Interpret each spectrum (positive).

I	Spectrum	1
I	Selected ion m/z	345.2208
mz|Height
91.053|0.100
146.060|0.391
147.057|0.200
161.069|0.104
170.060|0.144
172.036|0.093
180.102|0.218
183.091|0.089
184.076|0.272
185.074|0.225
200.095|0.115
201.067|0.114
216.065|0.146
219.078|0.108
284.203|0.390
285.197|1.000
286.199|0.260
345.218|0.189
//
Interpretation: Ion formula C20H29N2O3+; adduct and structure open. This scan alone may not settle the call. Observed at 321 s.

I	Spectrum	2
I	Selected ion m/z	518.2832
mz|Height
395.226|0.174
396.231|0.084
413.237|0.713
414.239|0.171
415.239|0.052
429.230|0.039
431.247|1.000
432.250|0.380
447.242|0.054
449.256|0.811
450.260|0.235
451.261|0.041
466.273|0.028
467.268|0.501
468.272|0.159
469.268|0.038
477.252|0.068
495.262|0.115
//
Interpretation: Candidate ion formulas, none certain: C25H44NO8S+, score 0.12. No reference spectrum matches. Observed at 338 s.

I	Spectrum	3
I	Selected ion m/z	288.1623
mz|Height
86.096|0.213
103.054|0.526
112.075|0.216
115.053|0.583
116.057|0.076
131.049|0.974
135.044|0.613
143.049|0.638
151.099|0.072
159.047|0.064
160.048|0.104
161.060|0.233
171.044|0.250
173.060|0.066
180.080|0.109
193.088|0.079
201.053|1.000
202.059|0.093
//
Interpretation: Likely formula C17H21NO3 ([M+H]+, ion C17H22NO3+). Likely class: Benzodioxoles. Observed at 332 s.
Chance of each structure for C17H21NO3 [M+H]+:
- 0.15 5-(1,3-benzodioxol-5-yl)-1-piperidin-1-ylpent-4-en-1-one, O=C(CCC=Cc1ccc2c(c1)OCO2)N1CCCCC1 (in silico)
- 0.85 something else
Peak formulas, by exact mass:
- 86.096 = C5H12N+
- 103.054 = C8H7+
- 112.075 = C6H10NO+
- 115.053 = C9H7+
- 131.049 = C9H7O+
- 135.044 = C8H7O2+
- 143.049 = C10H7O+
- 161.060 = C10H9O2+
- 171.044 = C11H7O2+

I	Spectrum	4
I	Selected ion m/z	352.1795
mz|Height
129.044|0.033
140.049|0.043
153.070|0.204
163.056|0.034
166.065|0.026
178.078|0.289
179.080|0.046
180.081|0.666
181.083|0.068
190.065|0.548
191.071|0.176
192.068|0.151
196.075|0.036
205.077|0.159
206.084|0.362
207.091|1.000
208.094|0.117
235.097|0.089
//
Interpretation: Tentatively CC(C)C(NCc1ccc(-c2ccccc2-c2nn[nH]n2)cc1)C(=O)O or a related isomer (C19H21N5O2, [M+H]+). Observed at 327 s.
Chance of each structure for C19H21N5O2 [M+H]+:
- 0.42 CC(C)C(NCc1ccc(-c2ccccc2-c2nn[nH]n2)cc1)C(=O)O
- 0.58 something else
Peak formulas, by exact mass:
- 140.049 = C10H6N+
- 153.070 = C12H9+
- 178.078 = C14H10+•
- 180.081 = C13H10N+
- 190.065 = C14H8N+
- 206.084 = C14H10N2+•
- 207.091 = C14H11N2+
- 235.097 = C14H11N4+

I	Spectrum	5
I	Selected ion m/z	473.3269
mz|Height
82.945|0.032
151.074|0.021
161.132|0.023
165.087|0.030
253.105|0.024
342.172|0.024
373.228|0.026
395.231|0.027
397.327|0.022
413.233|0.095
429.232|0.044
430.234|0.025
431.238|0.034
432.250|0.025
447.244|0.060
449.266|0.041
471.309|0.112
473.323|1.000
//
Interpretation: Tentative composition C27H46NaO5+. This scan alone may not settle the call. Observed at 366 s.

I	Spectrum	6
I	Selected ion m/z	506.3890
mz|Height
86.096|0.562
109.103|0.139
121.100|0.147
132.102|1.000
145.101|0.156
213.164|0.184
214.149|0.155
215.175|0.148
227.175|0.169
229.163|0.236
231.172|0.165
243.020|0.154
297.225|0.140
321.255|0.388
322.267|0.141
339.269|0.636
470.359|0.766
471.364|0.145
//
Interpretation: [M+H]+ of C30H51NO5; probably leucinodeoxycholic acid, CC(C)CC(NC(=O)CCC(C)C1CCC2C3CCC4CC(O)CCC4(C)C3CC(O)C12C)C(=O)O or a near isomer. Likely class: Steroids and steroid derivatives. Observed at 374 s.
Chance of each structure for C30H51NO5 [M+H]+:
- 0.73 leucinodeoxycholic acid, CC(C)CC(NC(=O)CCC(C)C1CCC2C3CCC4CC(O)CCC4(C)C3CC(O)C12C)C(=O)O
- 0.03 Ile-DCA, CCC(C)C(NC(=O)CCC(C)C1CCC2C3CCC4CC(O)CCC4(C)C3CC(O)C12C)C(=O)O
- 0.24 something else
Peak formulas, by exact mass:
- 86.096 = C5H12N+
- 121.100 = C9H13+
- 132.102 = C6H14NO2+
- 145.101 = C11H13+
- 213.164 = C16H21+
- 470.359 = C30H48NO3+ (loss of 2 H2O)

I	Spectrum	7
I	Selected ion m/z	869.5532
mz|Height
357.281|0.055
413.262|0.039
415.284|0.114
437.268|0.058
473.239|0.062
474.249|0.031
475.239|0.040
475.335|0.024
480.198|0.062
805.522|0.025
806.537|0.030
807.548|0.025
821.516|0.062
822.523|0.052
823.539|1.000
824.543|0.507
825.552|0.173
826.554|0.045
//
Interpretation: Precursor loses CO2 to 825.552, CH2O2 to 823.539. Formula: undetermined. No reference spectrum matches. Observed at 338 s.

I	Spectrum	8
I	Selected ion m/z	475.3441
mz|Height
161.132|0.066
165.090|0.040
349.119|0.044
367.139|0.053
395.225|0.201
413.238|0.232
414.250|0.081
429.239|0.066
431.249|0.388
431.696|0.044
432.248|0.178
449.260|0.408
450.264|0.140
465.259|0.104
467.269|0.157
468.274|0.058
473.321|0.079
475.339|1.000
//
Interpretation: Tentative composition C27H48NaO5+. Another ion of the same compound would help confirm this. Much of the strong signal is not assigned to this ion. Observed at 323 s.

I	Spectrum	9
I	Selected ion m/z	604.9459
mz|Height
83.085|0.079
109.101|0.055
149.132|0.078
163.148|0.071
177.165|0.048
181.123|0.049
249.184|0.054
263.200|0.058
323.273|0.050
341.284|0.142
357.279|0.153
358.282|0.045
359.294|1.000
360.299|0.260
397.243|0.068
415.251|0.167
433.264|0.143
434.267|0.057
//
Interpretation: Fragments with one fitting formula: 163.148 C12H19+, 149.132 C11H17+, 109.101 C8H13+, 83.085 C6H11+. Formula: undetermined. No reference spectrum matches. Observed at 417 s.

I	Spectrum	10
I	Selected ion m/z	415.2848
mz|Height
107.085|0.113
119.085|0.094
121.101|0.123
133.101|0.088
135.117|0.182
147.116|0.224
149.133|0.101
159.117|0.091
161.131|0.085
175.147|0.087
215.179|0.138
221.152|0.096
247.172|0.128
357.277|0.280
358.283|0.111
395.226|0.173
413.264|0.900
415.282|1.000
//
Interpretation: Ion formula C24H40NaO4+; adduct and structure open. Likely class: Steroids and steroid derivatives. May be an in-source fragment. Observed at 362 s.
Peak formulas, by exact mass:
- 107.085 = C8H11+
- 119.085 = C9H11+
- 121.101 = C9H13+
- 133.101 = C10H13+
- 135.117 = C10H15+
- 147.116 = C11H15+
- 149.133 = C11H17+
- 159.117 = C12H15+
- 161.131 = C12H17+
- 175.147 = C13H19+
- 215.179 = C16H23+
- 221.152 = C14H21O2+
- 415.282 = C24H40NaO4+ precursor

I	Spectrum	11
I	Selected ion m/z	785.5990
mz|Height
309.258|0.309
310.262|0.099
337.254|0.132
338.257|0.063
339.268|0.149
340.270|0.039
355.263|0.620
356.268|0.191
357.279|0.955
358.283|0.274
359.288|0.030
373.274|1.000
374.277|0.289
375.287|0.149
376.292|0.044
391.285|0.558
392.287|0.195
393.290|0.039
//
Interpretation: Tentative composition C48H81O8+. Observed at 339 s.
Peak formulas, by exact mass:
- 309.258 = C23H33+
- 339.268 = C24H35O+
- 355.263 = C24H35O2+
- 357.279 = C24H37O2+
- 373.274 = C24H37O3+
- 375.287 = C24H39O3+
- 391.285 = C24H39O4+

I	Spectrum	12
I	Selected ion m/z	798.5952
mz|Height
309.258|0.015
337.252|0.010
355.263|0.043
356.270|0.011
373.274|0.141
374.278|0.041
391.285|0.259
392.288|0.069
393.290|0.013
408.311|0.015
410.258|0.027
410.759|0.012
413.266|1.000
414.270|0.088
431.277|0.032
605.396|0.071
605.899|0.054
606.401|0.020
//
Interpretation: Tentative composition C48H80NO8+. Another ion of the same compound would help confirm this. Observed at 341 s.
Peak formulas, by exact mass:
- 355.263 = C24H35O2+
- 373.274 = C24H37O3+
- 391.285 = C24H39O4+
- 413.266 = C26H37O4+

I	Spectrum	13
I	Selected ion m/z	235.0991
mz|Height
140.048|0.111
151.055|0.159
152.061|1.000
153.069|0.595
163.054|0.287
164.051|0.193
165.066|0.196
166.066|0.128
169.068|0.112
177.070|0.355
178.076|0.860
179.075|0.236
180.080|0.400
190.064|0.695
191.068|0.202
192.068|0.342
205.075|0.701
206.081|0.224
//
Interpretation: Likely formula C14H10N4 ([M+H]+, ion C14H11N4+). Observed at 327 s.

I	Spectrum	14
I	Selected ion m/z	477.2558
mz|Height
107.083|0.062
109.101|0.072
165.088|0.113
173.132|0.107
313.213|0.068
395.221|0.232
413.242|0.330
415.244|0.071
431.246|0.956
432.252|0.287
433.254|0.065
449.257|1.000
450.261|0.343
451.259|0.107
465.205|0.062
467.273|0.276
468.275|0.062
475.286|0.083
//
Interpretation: Precursor loses CO to 449.257, CH2O2 to 431.246. Fragments with one fitting formula: 173.132 C13H17+, 109.101 C8H13+. Formula: undetermined. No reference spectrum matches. Observed at 356 s.

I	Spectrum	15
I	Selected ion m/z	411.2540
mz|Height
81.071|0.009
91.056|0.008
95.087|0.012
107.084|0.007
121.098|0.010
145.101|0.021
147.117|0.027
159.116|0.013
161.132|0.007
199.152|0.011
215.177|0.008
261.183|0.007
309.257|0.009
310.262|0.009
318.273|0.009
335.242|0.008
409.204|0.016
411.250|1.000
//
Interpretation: Tentative composition C24H36NaO4+. Observed at 345 s.
Peak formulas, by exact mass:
- 81.071 = C6H9+
- 145.101 = C11H13+
- 147.117 = C11H15+
- 159.116 = C12H15+
- 161.132 = C12H17+
- 261.183 = C15H26NaO2+
- 309.257 = C23H33+
- 411.250 = C24H36NaO4+ precursor

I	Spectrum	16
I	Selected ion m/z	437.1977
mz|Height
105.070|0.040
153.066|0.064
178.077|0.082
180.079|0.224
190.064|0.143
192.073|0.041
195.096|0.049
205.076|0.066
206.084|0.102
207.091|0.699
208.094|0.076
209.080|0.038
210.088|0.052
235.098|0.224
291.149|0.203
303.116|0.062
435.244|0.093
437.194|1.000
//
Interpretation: Tentative composition C24H30NaO6+. This scan alone may not settle the call. Observed at 349 s.

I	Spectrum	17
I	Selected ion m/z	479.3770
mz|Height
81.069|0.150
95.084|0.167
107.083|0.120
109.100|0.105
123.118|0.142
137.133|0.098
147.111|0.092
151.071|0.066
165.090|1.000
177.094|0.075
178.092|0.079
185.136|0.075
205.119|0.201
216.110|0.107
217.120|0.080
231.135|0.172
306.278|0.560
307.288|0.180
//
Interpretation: Tentative composition C29H51O5+. Observed at 406 s.

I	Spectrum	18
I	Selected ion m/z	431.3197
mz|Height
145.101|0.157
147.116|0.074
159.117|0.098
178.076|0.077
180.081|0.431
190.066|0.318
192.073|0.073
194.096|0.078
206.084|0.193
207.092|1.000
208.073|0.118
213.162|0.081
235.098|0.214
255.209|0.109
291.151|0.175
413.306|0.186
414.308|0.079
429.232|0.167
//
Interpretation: Ion formula C27H43O4+; adduct and structure open. This scan alone may not settle the call. Much of the strong signal is not assigned to this ion. Observed at 332 s.

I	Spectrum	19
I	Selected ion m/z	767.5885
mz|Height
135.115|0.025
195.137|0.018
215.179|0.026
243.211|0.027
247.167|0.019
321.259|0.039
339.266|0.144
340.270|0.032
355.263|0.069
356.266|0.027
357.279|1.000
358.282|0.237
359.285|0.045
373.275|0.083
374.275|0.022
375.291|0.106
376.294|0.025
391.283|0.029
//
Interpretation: Tentatively CC(CCC(=O)OC1CCC2(C)C(CCC3C2CC(O)C2(C)C(C(C)CCC(=O)O)CCC32)C1)C1CCC2C3CCC4CC(O)CCC4(C)C3CC(O)C12C or a related isomer (C48H78O7, [M+H]+). Likely class: Steroids and steroid derivatives. Observed at 338 s.
Chance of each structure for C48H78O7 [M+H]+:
- 0.12 CC(CCC(=O)OC1CCC2(C)C(C1)CC(O)C1C2CCC2(C)C(C(C)CCC(=O)O)CCC12)C1CCC2C3C(O)CC4CC(O)CCC4(C)C3CCC12C
- 0.08 CC(CCC(=O)OC1CCC2(C)C(CCC3C2CC(O)C2(C)C(C(C)CCC(=O)O)CCC32)C1)C1CCC2C3CCC4CC(O)CCC4(C)C3CC(O)C12C
- 0.03 CC(CCC(=O)O)C1CCC2C3C(O)CC4CC(OC(=O)CCC(C)C5CCC6C7CCC8CC(O)CCC8(C)C7CC(O)C56C)CCC4(C)C3CCC12C
- 0.03 CC(CCC(=O)OC1CCC2(C)C(C1)CC(O)C1C2CCC2(C)C(C(C)CCC(=O)O)CCC12)C1CCC2C3CC(O)C4CC(O)CCC4(C)C3CCC12C
- 0.03 CC(CCC(=O)OC1CC2CC(O)CCC2(C)C2CCC3(C)C(C(C)CCC(=O)O)CCC3C12)C1CCC2C3C(O)CC4CC(O)CCC4(C)C3CCC12C
- 0.71 something else
Peak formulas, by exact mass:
- 339.266 = C24H35O+
- 355.263 = C24H35O2+
- 357.279 = C24H37O2+

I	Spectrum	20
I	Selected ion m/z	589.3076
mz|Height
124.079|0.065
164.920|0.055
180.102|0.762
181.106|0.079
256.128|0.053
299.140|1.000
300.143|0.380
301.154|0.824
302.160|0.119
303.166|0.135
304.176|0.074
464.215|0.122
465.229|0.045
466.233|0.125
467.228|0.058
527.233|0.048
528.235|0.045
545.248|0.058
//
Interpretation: Tentatively C=CC1=C(C)C(Cc2[nH]c(Cc3[nH]c(C=C4NC(=O)C(C)=C4CC)c(C)c3CCC(=O)O)c(CCC(=O)O)c2C)NC1=O or a related isomer (C33H40N4O6, [M+H]+). Likely class: Tetrapyrroles and derivatives. Observed at 402 s.
Peak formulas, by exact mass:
- 180.102 = C10H14NO2+
- 256.128 = C11H18N3O4+
- 299.140 = C17H19N2O3+
- 301.154 = C17H21N2O3+
- 303.166 = C12H23N4O5+
- 304.176 = C14H26NO6+
- 464.215 = C26H30N3O5+
- 466.233 = C26H32N3O5+
- 467.228 = C25H31N4O5+
- 528.235 = C32H34NO6+ (loss of CH7N3)

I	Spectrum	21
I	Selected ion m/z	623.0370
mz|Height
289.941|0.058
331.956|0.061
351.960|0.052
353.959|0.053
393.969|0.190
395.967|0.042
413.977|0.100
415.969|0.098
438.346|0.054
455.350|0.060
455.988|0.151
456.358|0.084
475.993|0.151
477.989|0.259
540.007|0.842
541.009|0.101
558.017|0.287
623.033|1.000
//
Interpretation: Likely inorganic or metal-containing ion. This scan alone may not settle the call. Observed at 347 s.

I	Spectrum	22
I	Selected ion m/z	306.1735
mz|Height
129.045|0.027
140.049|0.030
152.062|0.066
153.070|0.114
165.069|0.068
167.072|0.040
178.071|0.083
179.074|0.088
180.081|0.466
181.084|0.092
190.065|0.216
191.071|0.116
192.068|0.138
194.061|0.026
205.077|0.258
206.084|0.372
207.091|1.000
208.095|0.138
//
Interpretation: Likely formula C18H19N5 ([M+H]+, ion C18H20N5+). Likely class: Benzene and substituted derivatives. Observed at 327 s.
Peak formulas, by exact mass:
- 153.070 = C12H9+
- 165.069 = C13H9+
- 180.081 = C13H10N+
- 190.065 = C14H8N+
- 192.068 = C13H8N2+•
- 206.084 = C14H10N2+•
- 207.091 = C14H11N2+ (loss of C4H9N3)

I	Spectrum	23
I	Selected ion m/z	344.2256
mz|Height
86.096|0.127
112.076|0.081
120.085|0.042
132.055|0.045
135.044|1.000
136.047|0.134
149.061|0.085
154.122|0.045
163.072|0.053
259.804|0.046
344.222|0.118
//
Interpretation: Likely formula C21H29NO3 ([M+H]+, ion C21H30NO3+). Likely class: Benzodioxoles. This scan alone may not settle the call. Observed at 412 s.
Chance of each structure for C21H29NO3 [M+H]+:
- 0.30 Piperolein B, O=C(CCCCCCC=Cc1ccc2c(c1)OCO2)N1CCCCC1
- 0.70 something else
Peak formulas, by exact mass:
- 86.096 = C5H12N+
- 112.076 = C6H10NO+
- 135.044 = C8H7O2+
- 154.122 = C9H16NO+
- 344.222 = C21H30NO3+ precursor

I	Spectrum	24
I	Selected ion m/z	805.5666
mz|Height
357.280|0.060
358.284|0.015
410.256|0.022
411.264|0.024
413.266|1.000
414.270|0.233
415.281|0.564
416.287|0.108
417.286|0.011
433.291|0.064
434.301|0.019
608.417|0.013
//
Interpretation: Tentatively CC(CCC(=O)O)C1CCC2C3C(O)CC4CC(OC(=O)CCC(C)C5CCC6C7C(O)CC8CC(O)CCC8(C)C7CC(O)C56C)CCC4(C)C3CCC12C or a related isomer (C48H78O8, [M+Na]+). Another ion of the same compound would help confirm this. Observed at 364 s.
Peak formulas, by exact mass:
- 433.291 = C24H42NaO5+

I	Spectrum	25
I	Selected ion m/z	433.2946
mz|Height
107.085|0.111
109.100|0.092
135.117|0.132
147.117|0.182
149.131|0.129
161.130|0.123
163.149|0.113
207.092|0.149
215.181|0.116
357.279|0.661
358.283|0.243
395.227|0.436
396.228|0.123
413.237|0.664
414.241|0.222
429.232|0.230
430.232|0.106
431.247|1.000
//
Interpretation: Tentative composition C24H42NaO5+. Another ion of the same compound would help confirm this. Much of the strong signal is not assigned to this ion. Observed at 364 s.

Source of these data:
Organism: Homo sapiens
Instrument: maXis
Preparation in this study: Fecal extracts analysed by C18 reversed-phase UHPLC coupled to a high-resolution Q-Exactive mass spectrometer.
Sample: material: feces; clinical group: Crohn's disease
Project: IBD Severity Part 2 Human Samples
